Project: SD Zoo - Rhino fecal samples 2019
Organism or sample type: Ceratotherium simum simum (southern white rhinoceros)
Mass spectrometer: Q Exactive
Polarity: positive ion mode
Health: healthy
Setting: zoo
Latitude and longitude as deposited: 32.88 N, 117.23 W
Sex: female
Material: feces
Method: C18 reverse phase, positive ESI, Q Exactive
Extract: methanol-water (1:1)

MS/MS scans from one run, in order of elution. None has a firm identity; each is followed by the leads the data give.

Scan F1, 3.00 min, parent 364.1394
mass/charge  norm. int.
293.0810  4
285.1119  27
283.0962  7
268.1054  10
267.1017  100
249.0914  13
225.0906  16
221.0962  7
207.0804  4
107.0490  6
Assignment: Ion C18H22NO7+, likely [M+NH4]+ of C18H18O7; structure open. A better scan would help confirm this.
Structure candidates for C18H18O7 [M+NH4]+, most likely first: Inumakilactone B, C=CC1OC(=O)C=C2C3(C)C4OC4C(O)C4(C)C(=O)OC(C43)C3OC213 (10%) | Icacenone, O=C1CC2C(CC3OC(=O)C4C3C23COC4(O)C(O)C3)c2occc21 (3%) | O=C(O)CCCC1=C(CCCC(=O)O)C(=O)c2c(O)cccc2C1=O (3%) | not listed (84%)
Peak assignments: m/z 107.0490 C7H7O+ | m/z 207.0804 C15H11O+ | m/z 221.0962 C16H13O+ | m/z 225.0906 C15H13O2+ | m/z 249.0914 C17H13O2+ | m/z 267.1017 C17H15O3+ loss of CH7NO4 | m/z 283.0962 C17H15O4+ loss of CH7NO3 | m/z 285.1119 C17H17O4+ loss of CH5NO3 | m/z 293.0810 C18H13O4+ loss of H9NO3

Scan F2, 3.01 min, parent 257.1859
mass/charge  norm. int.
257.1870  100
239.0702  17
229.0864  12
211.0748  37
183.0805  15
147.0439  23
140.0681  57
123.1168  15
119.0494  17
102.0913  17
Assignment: Best ion formula, uncertain: C13H25N2O3+. A better scan would help confirm this.

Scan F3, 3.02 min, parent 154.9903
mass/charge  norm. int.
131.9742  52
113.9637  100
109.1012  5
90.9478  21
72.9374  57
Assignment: Reads as inorganic or metal-containing ion.

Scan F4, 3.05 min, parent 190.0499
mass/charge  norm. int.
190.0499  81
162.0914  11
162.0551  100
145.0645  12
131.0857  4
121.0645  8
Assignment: [M+H]+ of C10H7NO3; best candidate, uncertain: Kynurenic acid, O=C(O)c1cc(=O)c2ccccc2[nH]1. Likely class: Quinolines and derivatives.
Structure candidates for C10H7NO3 [M+H]+, most likely first: Kynurenic acid, O=C(O)c1cc(=O)c2ccccc2[nH]1 (52%) | 8-hydroxy-2-quinolinecarboxylic acid, O=C(O)c1ccc2cccc(O)c2n1 (7%) | not listed (41%)
Peak assignments: m/z 162.0551 C9H8NO2+ loss of CO | m/z 190.0499 C10H8NO3+ (precursor)

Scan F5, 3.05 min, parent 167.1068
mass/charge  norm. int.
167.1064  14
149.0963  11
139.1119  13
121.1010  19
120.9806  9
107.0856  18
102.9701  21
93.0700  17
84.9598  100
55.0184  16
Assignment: Ion formula C10H15O2+; adduct and structure open.

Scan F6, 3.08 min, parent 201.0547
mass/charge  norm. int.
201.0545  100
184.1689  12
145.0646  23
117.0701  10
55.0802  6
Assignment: Ion C12H9O3+, likely [M+H]+ of C12H8O3; structure open.
Structure candidates for C12H8O3 [M+H]+, most likely first: 5-Methylangelicin, Cc1cc2occc2c2oc(=O)ccc12 (40%) | 6-methylfuro[2,3-h]chromen-2-one, Cc1cc2ccc(=O)oc2c2ccoc12 (4%) | 8H-pyrano[2,3-f]chromen-2-one, O=c1ccc2ccc3c(c2o1)C=CCO3 (3%) | not listed (53%)
Peak assignments: m/z 117.0701 C9H9+ loss of C3O3 | m/z 145.0646 C10H9O+ loss of C2O2 | m/z 201.0545 C12H9O3+ (precursor)

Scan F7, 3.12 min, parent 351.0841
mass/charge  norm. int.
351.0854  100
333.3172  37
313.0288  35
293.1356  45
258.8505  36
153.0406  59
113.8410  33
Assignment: Best ion formula, uncertain: C18H16NaO6+. A better scan would help confirm this.

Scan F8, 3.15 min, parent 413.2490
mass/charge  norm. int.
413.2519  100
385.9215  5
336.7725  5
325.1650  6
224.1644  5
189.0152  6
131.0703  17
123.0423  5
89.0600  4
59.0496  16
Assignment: Small ions: 131.0703 C6H11O3+, 89.0600 C4H9O2+, 59.0496 C3H7O+. Often a marker: 89.0600 (polyethylene glycol unit); isomers are possible. Formula: undetermined. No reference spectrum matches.
